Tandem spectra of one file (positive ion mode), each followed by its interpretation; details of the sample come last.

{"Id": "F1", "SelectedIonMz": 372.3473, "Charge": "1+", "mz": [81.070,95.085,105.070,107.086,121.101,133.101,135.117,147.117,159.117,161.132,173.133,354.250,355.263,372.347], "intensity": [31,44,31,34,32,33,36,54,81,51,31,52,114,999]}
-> Best ion formula, uncertain: C22H46NO3+. Estimated probability 0.52. tR 221 s.
Peaks: 81.070 C6H9+; 95.085 C7H11+; 105.070 C8H9+; 107.086 C8H11+; 121.101 C9H13+; 133.101 C10H13+; 135.117 C10H15+; 147.117 C11H15+; 159.117 C12H15+; 161.132 C12H17+; 173.133 C13H17+ (loss of C9H29NO3); 372.347 precursor

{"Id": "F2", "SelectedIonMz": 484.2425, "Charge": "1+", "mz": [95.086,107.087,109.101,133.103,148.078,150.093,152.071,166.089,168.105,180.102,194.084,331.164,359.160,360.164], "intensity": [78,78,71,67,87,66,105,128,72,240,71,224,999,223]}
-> C26H34N3O6+; most likely C26H33N3O6 as [M+H]+. No structure assigned. Likely class: Tetrapyrroles and derivatives. Estimated probability 0.87. tR 221 s.
Peaks: 95.086 C7H11+; 109.101 C8H13+; 152.071 C8H10NO2+; 180.102 C10H14NO2+; 331.164 C18H23N2O4+ (loss of C8H11NO2); 359.160 C19H23N2O5+ (loss of C7H11NO)

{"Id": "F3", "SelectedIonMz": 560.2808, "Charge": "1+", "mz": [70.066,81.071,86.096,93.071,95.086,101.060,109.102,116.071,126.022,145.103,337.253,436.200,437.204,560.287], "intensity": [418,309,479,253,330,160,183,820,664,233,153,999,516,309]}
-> Fragments with one fitting formula: 116.071 C5H10NO2+, 109.102 C8H13+, 101.060 C5H9O2+, 95.086 C7H11+, 93.071 C7H9+, 86.096 C5H12N+, 81.071 C6H9+, 70.066 C4H8N+. Commonly read as 86.096 (leucine or isoleucine immonium), 70.066 (proline immonium), though other structures fit. tR 221 s.

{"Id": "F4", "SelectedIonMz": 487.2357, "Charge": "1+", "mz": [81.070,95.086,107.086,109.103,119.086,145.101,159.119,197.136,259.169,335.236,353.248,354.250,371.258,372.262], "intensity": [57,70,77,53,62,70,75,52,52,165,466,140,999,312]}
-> Composition C24H39O8S+; not identified further. A better scan would help confirm this. tR 222 s.

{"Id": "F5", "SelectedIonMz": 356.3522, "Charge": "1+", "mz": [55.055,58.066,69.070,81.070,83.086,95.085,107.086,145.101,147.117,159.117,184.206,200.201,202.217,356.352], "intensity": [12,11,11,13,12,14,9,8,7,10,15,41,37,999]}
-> Best ion formula, uncertain: C22H46NO2+. Estimated probability 0.71. tR 224 s.
Peaks: 55.055 C4H7+; 58.066 C3H8N+; 69.070 C5H9+; 81.070 C6H9+; 83.086 C6H11+; 95.085 C7H11+; 107.086 C8H11+; 147.117 C11H15+; 184.206 C12H26N+ (loss of C10H20O2); 200.201 C12H26NO+ (loss of C10H20O); 202.217 C12H28NO+ (loss of C10H18O); 356.352 precursor

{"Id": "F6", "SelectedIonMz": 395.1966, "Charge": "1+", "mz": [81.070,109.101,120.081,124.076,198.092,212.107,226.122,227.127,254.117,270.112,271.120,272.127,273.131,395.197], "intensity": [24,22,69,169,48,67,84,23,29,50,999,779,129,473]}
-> Best ion formula, uncertain: C23H27N2O4+. Estimated probability 0.81. tR 224 s.
Peaks: 120.081 C8H10N+; 124.076 C7H10NO+; 198.092 C13H12NO+ (loss of C10H15NO3); 212.107 C14H14NO+ (loss of C9H13NO3); 226.122 C15H16NO+ (loss of C8H11NO3); 270.112 C16H16NO3+ (loss of C7H11NO); 271.120 C16H17NO3+•; 272.127 C16H18NO3+ (loss of C7H9NO); 395.197 precursor

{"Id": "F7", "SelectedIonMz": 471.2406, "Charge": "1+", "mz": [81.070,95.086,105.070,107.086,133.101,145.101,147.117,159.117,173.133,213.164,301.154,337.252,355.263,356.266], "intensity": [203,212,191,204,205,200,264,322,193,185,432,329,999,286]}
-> Best ion formula, uncertain: C24H39O7S+. Likely class: Steroids and steroid derivatives. Estimated probability 0.74. tR 224 s.
Peaks: 81.070 C6H9+; 95.086 C7H11+; 105.070 C8H9+; 107.086 C8H11+; 133.101 C10H13+; 145.101 C11H13+; 147.117 C11H15+; 159.117 C12H15+; 173.133 C13H17+; 213.164 C16H21+

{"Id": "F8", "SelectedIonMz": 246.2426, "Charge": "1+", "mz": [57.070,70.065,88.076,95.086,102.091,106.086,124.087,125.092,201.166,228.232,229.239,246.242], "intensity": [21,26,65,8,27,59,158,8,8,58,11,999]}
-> Composition C14H32NO2+; not identified further. Likely class: Fatty Acyls. Estimated probability 1.00. tR 225 s.
Peaks: 57.070 C4H9+ (loss of C10H23NO2); 95.086 C7H11+ (loss of C7H21NO2); 228.232 C14H30NO+ (loss of H2O); 246.242 precursor

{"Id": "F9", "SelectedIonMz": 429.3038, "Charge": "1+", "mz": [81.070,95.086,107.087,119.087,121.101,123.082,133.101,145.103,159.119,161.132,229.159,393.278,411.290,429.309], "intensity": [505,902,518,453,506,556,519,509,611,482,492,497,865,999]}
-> Fragments with one fitting formula: 161.132 C12H17+, 133.101 C10H13+, 121.101 C9H13+, 95.086 C7H11+, 81.070 C6H9+. tR 225 s.

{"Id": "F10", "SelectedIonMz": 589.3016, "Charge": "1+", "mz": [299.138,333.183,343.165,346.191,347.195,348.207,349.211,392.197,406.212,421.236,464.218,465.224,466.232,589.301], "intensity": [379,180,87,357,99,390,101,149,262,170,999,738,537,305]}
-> C33H41N4O6+; most likely C33H40N4O6 as [M+H]+. No structure assigned. Likely class: Tetrapyrroles and derivatives. Estimated probability 0.86. tR 225 s.
Candidates for C33H40N4O6 [M+H]+, with the chance of each: CC=C1C(=CC2=NC(=Cc3[nH]c(CC4NC(=O)C(CC)=C4C)c(C)c3CCC(=O)O)C(CCC(=O)O)=C2C)NC(=O)C1C (in silico) (0.13); not listed (0.87)
Peaks: 299.138 C17H19N2O3+; 343.165 C19H23N2O4+; 346.191 C22H24N3O+; 348.207 C22H26N3O+; 392.197 C23H26N3O3+ (loss of C10H15NO3); 406.212 C24H28N3O3+ (loss of C9H13NO3); 464.218 C26H30N3O5+ (loss of C7H11NO); 465.224 C28H33O6+ (loss of C5H8N4); 466.232 C26H32N3O5+ (loss of C7H9NO); 589.301 precursor

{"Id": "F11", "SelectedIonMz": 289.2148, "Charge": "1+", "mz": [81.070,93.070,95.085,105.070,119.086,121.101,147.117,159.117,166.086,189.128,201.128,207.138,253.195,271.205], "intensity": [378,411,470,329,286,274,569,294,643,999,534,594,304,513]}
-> Composition C19H29O2+; not identified further. A better scan would help confirm this. Estimated probability 0.95. tR 226 s.
Peaks: 81.070 C6H9+; 93.070 C7H9+ (loss of C12H20O2); 95.085 C7H11+ (loss of C12H18O2); 105.070 C8H9+ (loss of C11H20O2); 119.086 C9H11+ (loss of C10H18O2); 121.101 C9H13+ (loss of C10H16O2); 147.117 C11H15+ (loss of C8H14O2); 159.117 C12H15+ (loss of C7H14O2); 189.128 C13H17O+ (loss of C6H12O); 201.128 C14H17O+ (loss of C5H12O); 207.138 C13H19O2+ (loss of C6H10); 253.195 C19H25+ (loss of 2 H2O); 271.205 C19H27O+ (loss of H2O)

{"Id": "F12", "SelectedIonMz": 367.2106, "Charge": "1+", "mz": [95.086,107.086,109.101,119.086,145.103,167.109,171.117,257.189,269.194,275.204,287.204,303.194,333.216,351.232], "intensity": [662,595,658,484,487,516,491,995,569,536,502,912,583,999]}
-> C20H31O6+; most likely C20H30O6 as [M+H]+. No structure assigned. tR 226 s.

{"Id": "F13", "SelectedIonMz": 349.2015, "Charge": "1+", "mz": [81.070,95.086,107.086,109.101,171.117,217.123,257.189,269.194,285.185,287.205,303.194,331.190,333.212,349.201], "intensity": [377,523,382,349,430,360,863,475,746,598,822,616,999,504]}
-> Composition C20H29O5+; not identified further. Estimated probability 1.00. tR 227 s.
Peaks: 81.070 C6H9+; 95.086 C7H11+; 107.086 C8H11+; 109.101 C8H13+; 171.117 C13H15+ (loss of C7H14O5); 217.123 C14H17O2+ (loss of C6H12O3); 257.189 C18H25O+ (loss of C2H4O4); 285.185 C19H25O2+ (loss of CH2O2 + H2O); 303.194 C19H27O3+ (loss of CH2O2); 331.190 C20H27O4+ (loss of H2O); 349.201 precursor

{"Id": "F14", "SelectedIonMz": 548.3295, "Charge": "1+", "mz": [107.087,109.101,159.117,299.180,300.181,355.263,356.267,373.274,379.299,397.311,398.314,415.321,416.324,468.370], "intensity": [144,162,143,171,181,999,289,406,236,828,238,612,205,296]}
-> Best ion formula, uncertain: C27H50NO8S+. Estimated probability 0.64. tR 227 s.
Peaks: 107.087 C8H11+; 109.101 C8H13+; 159.117 C12H15+; 299.180 C23H23+; 300.181 C15H26NO5+; 355.263 C24H35O2+ (loss of C3H15NO6S); 373.274 C24H37O3+ (loss of C3H13NO5S); 415.321 C24H47O3S+ (loss of C3H3NO5); 468.370 C27H50NO5+ (loss of SO3)

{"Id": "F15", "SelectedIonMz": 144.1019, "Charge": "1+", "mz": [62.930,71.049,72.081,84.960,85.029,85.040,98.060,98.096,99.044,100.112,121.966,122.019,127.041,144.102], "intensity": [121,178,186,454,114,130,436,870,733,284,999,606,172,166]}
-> Composition C7H14NO2+; not identified further. Likely class: Carboxylic acids and derivatives. Estimated probability 0.94. tR 227 s.
Peaks: 71.049 C4H7O+ (loss of C3H7NO); 72.081 C4H10N+ (loss of C3H4O2); 85.029 C4H5O2+ (loss of C3H9N); 98.060 C5H8NO+ (loss of C2H6O); 98.096 C6H12N+ (loss of CH2O2); 99.044 C5H7O2+ (loss of C2H7N); 100.112 C6H14N+ (loss of CO2); 144.102 precursor

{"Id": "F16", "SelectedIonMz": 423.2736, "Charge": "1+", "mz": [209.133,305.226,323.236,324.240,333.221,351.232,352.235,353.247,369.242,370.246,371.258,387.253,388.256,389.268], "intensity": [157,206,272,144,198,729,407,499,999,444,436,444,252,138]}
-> C24H39O6+; most likely C24H38O6 as [M+H]+. No structure assigned. Likely class: Steroids and steroid derivatives. Estimated probability 0.90. tR 228 s.
Candidates for C24H38O6 [M+H]+, with the chance of each: CC(CCC(=O)O)C1CCC2C3C(=O)C(O)C4CC(O)CCC4(C)C3CC(O)C12C (0.08); CC(CCC(=O)O)C1CCC2C3C(O)CC4CC(O)CCC4(C)C3C(=O)C(O)C12C (0.04); not listed (0.88)
Peaks: 209.133 C16H17+; 305.226 C23H29+ (loss of CH10O6); 323.236 C23H31O+ (loss of CH8O5); 333.221 C24H29O+ (loss of H10O5); 351.232 C24H31O2+ (loss of H8O4); 369.242 C24H33O3+ (loss of 3 H2O); 387.253 C24H35O4+ (loss of 2 H2O)

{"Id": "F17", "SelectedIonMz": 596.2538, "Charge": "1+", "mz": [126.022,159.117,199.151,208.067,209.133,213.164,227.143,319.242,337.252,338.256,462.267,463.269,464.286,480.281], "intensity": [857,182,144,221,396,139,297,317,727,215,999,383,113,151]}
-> Tentatively 3-Sulfocholyltaurine, CC(CCC(=O)NCCS(=O)(=O)O)C1CCC2C3C(O)CC4CC(OS(=O)(=O)O)CCC4(C)C3CC(O)C12C or a related isomer (C26H45NO10S2, [M+H]+). Likely class: Steroids and steroid derivatives. Estimated probability 0.52. tR 229 s.
Candidates for C26H45NO10S2 [M+H]+, with the chance of each: 3-Sulfocholyltaurine, CC(CCC(=O)NCCS(=O)(=O)O)C1CCC2C3C(O)CC4CC(OS(=O)(=O)O)CCC4(C)C3CC(O)C12C (0.23); CC(CCC(=O)NCCS(=O)(=O)O)C1CCC2C3C(OS(=O)(=O)O)CC4CC(O)CCC4(C)C3CC(O)C12C (0.12); CC(CCC(=O)NCCS(=O)(=O)O)C1CCC2C3C(OS(=O)(=O)O)C(O)C4CC(O)CCC4(C)C3CCC12C (0.04); not listed (0.61)
Peaks: 126.022 C2H8NO3S+; 159.117 C12H15+; 199.151 C12H23S+; 209.133 C16H17+; 213.164 C16H21+; 227.143 C16H19O+; 319.242 C24H31+; 337.252 C24H33O+; 462.267 C22H40NO9+ (loss of C4H6OS2)

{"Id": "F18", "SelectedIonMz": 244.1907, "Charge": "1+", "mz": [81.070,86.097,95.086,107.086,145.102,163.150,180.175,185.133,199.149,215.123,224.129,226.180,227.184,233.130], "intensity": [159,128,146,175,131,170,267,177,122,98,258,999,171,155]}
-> C13H26NO3+; most likely C13H25NO3 as [M+H]+. No structure assigned. Estimated probability 0.78. tR 230 s.
Candidates for C13H25NO3 [M+H]+, with the chance of each: N-Undecanoylglycine, CCCCCCCCCCC(=O)NCC(=O)O (0.24); not listed (0.76)
Peaks: 81.070 C6H9+ (loss of C7H17NO3); 86.097 C5H12N+ (loss of C8H14O3); 95.086 C7H11+ (loss of C6H15NO3); 107.086 C8H11+ (loss of C5H15NO3); 145.102 C11H13+ (loss of C2H13NO3); 180.175 C12H22N+ (loss of CH2O2 + H2O); 226.180 C13H24NO2+ (loss of H2O)

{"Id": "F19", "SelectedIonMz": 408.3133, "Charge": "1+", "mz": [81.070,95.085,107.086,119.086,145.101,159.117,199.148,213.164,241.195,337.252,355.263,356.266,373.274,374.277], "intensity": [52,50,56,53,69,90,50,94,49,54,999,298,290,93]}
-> Tentatively 7alpha-hydroxy-3-oxo-5beta-cholan-24-oate, CC(CCC(=O)O)C1CCC2C3C(O)CC4CC(=O)CCC4(C)C3CCC12C or a related isomer (C24H38O4, [M+NH4]+). Likely class: Steroids and steroid derivatives. Estimated probability 0.68. tR 230 s.
Candidates for C24H38O4 [M+NH4]+, with the chance of each: Apocholic acid, CC(CCC(=O)O)C1CCC2=C3CCC4CC(O)CCC4(C)C3CC(O)C21C (0.30); 7alpha-hydroxy-3-oxo-5beta-cholan-24-oate, CC(CCC(=O)O)C1CCC2C3C(O)CC4CC(=O)CCC4(C)C3CCC12C (0.12); not listed (0.58)
Peaks: 81.070 C6H9+; 95.085 C7H11+; 107.086 C8H11+; 119.086 C9H11+; 145.101 C11H13+; 159.117 C12H15+; 199.148 C15H19+; 213.164 C16H21+ (loss of C8H21NO4); 337.252 C24H33O+ (loss of H9NO3); 355.263 C24H35O2+ (loss of 2 H2O + NH3); 373.274 C24H37O3+ (loss of H2O + NH3)

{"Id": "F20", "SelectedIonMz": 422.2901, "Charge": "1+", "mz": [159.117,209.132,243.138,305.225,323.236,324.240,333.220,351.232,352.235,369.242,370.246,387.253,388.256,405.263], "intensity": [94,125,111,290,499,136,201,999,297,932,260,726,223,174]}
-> Tentatively 3a-7,12-diketo-cholanic-acid, CC(CCC(=O)O)C1CCC2C3C(=O)CC4CC(O)CCC4(C)C3CC(=O)C12C or a related isomer (C24H36O5, [M+NH4]+). Likely class: Steroids and steroid derivatives. Estimated probability 0.66. tR 230 s.
Candidates for C24H36O5 [M+NH4]+, with the chance of each: 3a-7,12-diketo-cholanic-acid, CC(CCC(=O)O)C1CCC2C3C(=O)CC4CC(O)CCC4(C)C3CC(=O)C12C (0.34); 3alpha-Hydroxy-1,7-dioxo-5beta-cholan-24-oic Acid, CC(CCC(=O)O)C1CCC2C3C(=O)CC4CC(O)CC(=O)C4(C)C3CCC12C (0.05); CC(CCC(=O)O)C1CCC2C3CC(=O)C4CC(=O)CCC4(C)C3CC(O)C12C (0.03); not listed (0.58)
Peaks: 159.117 C12H15+; 209.132 C16H17+; 305.225 C23H29+ (loss of CH11NO5); 323.236 C23H31O+ (loss of CH9NO4); 333.220 C24H29O+ (loss of H11NO4); 351.232 C24H31O2+ (loss of H9NO3); 369.242 C24H33O3+ (loss of 2 H2O + NH3); 387.253 C24H35O4+ (loss of H2O + NH3); 405.263 C24H37O5+ (loss of NH3)

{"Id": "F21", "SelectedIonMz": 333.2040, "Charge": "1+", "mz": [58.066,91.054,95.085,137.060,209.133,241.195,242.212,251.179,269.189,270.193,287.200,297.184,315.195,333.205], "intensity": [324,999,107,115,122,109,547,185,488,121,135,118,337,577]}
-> C20H29O4+; most likely C20H28O4 as [M+H]+. No structure assigned. Estimated probability 0.83. tR 232 s.
Peaks: 91.054 C7H7+; 95.085 C7H11+; 137.060 C8H9O2+ (loss of C12H20O2); 241.195 C18H25+ (loss of C2H4O4); 251.179 C19H23+ (loss of CH6O4); 269.189 C19H25O+ (loss of CH2O2 + H2O); 287.200 C19H27O2+ (loss of CH2O2); 297.184 C20H25O2+ (loss of 2 H2O); 315.195 C20H27O3+ (loss of H2O); 333.205 precursor

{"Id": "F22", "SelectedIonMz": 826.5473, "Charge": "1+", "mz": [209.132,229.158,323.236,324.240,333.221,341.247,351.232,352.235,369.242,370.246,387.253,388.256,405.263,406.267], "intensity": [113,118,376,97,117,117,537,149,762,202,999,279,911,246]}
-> C48H76NO10+; most likely C24H36O5 as [2M+NH4]+. No structure assigned. Likely class: Steroids and steroid derivatives. Another ion of the same compound would help confirm this. Estimated probability 0.79. tR 233 s.
Peaks: 209.132 C16H17+; 229.158 C16H21O+; 323.236 C23H31O+; 333.221 C24H29O+; 341.247 C23H33O2+; 351.232 C24H31O2+; 369.242 C24H33O3+; 387.253 C24H35O4+; 405.263 C24H37O5+

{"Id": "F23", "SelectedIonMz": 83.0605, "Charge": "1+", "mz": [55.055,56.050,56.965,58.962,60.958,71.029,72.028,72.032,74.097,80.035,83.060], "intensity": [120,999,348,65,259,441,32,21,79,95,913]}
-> Composition C4H7N2+; not identified further. A better scan would help confirm this. tR 234 s.

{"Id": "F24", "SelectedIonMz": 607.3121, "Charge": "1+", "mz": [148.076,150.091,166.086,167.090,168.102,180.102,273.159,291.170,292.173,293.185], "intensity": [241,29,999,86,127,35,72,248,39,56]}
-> Best ion formula, uncertain: C33H43N4O7+. Likely class: Tetrapyrroles and derivatives. Estimated probability 0.88. tR 235 s.
Peaks: 148.076 C9H10NO+; 166.086 C9H12NO2+; 168.102 C9H14NO2+; 273.159 C16H21N2O2+; 291.170 C16H23N2O3+; 293.185 C16H25N2O3+

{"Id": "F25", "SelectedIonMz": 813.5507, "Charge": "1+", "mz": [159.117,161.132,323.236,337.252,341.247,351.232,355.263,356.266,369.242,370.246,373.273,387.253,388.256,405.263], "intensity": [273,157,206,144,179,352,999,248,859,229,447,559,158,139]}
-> Best ion formula, uncertain: C48H77O10+. Likely class: Steroids and steroid derivatives. Estimated probability 0.79. tR 236 s.
Peaks: 159.117 C12H15+; 161.132 C12H17+; 323.236 C23H31O+; 337.252 C24H33O+; 341.247 C23H33O2+; 351.232 C24H31O2+; 355.263 C24H35O2+; 369.242 C24H33O3+; 373.273 C24H37O3+; 387.253 C24H35O4+; 405.263 C24H37O5+

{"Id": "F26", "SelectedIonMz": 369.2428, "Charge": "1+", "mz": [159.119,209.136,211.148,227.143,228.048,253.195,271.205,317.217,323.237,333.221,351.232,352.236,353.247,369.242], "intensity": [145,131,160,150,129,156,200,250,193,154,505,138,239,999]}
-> Best ion formula, uncertain: C24H33O3+. Estimated probability 0.70. tR 237 s.
Peaks: 211.148 C16H19+ (loss of C8H14O3); 227.143 C16H19O+ (loss of C8H14O2); 253.195 C19H25+ (loss of C5H8O3); 271.205 C19H27O+ (loss of C5H6O2); 323.237 C23H31O+ (loss of CH2O2); 333.221 C24H29O+ (loss of 2 H2O); 351.232 C24H31O2+ (loss of H2O); 369.242 precursor

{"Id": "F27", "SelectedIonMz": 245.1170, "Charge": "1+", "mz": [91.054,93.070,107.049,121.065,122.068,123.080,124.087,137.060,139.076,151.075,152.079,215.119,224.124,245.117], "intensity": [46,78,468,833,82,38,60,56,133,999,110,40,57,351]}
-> [M+H]+ of C15H16O3; probably Batatasin IV, COc1cc(O)cc(CCc2ccccc2O)c1 or a near isomer. Likely class: Stilbenes. Estimated probability 0.85. tR 237 s.
Candidates for C15H16O3 [M+H]+, with the chance of each: Batatasin IV, COc1cc(O)cc(CCc2ccccc2O)c1 (0.42); COc1cc(O)cc(CCc2ccc(O)cc2)c1 (0.23); batatasin III, COc1cc(O)cc(CCc2cccc(O)c2)c1 (0.09); not listed (0.26)
Peaks: 91.054 C7H7+ (loss of C8H10O3); 93.070 C7H9+ (loss of C8H8O3); 107.049 C7H7O+ (loss of C8H10O2); 121.065 C8H9O+ (loss of C7H8O2); 137.060 C8H9O2+ (loss of C7H8O); 139.076 C8H11O2+ (loss of C7H6O); 151.075 C9H11O2+ (loss of C6H6O); 245.117 precursor

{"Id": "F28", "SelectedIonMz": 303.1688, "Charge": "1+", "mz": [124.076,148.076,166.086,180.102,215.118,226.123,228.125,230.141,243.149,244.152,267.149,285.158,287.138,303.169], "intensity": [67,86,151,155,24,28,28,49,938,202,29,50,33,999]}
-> Tentatively CCC1=C(C)C(=O)NC1=Cc1[nH]c(C)c(CCC(=O)O)c1C or a related isomer (C17H22N2O3, [M+H]+). Likely class: Tetrapyrroles and derivatives. Estimated probability 0.52. tR 239 s.
Candidates for C17H22N2O3 [M+H]+, with the chance of each: CCC1=C(C)C(=O)NC1=Cc1[nH]c(C)c(CCC(=O)O)c1C (0.29); CCC1=C(CC)C(=Cc2[nH]cc(CCC(=O)O)c2C)NC1=O (0.05); CCC1=C(C)C(=O)NC1=Cc1cc(C)c(CCCC(=O)O)[nH]1 (0.04); not listed (0.62)
Peaks: 124.076 C7H10NO+ (loss of C10H13NO2); 148.076 C9H10NO+ (loss of C8H13NO2); 166.086 C9H12NO2+ (loss of C8H11NO); 180.102 C10H14NO2+ (loss of C7H9NO); 243.149 C15H19N2O+ (loss of C2H4O2); 285.158 C17H21N2O2+ (loss of H2O); 303.169 precursor

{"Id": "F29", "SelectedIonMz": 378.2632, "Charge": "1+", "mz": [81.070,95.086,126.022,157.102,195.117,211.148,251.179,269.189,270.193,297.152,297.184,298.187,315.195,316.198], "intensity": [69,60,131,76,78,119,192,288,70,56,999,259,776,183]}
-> C22H36NO4+; most likely C22H32O4 as [M+NH4]+. No structure assigned. Likely class: Prenol lipids. Estimated probability 0.88. tR 240 s.
Peaks: 81.070 C6H9+; 95.086 C7H11+; 157.102 C12H13+; 195.117 C15H15+ (loss of C7H21NO4); 251.179 C19H23+ (loss of C3H13NO4); 269.189 C19H25O+ (loss of C3H11NO3); 297.184 C20H25O2+ (loss of C2H11NO2); 315.195 C20H27O3+ (loss of C2H9NO)

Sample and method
Sample origin: Mus musculus
Acquired on: Q-Exactive
Preparation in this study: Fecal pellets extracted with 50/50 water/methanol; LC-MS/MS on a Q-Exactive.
This injection: cage: 3; treatment: room air control; genotype: LDLR knockout; medium: high-fat diet; dose: 8 weeks; latitude and longitude as deposited: 32.84 N, 117.26 W; material: feces; setting: On counter; time: collection 17; extract: 50/50 water/methanol
Title: Mouse Fecal Metabolites
